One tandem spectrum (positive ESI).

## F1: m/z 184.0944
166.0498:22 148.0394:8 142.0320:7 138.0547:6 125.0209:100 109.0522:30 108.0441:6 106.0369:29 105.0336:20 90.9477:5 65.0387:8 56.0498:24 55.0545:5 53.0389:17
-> By mass alone: 138.0547 C7H8NO2+, 108.0441 C6H6NO+, 56.0498 C3H6N+. RT 16.6 min.

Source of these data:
Acquired on: Q Exactive
Sample metadata: run type: standard; material: metabolite standard mixture 2 (amino acids, organic acids, sugars, lactones, carnitine, choline); method: MS/MS fragmentation, positive mode
Dataset: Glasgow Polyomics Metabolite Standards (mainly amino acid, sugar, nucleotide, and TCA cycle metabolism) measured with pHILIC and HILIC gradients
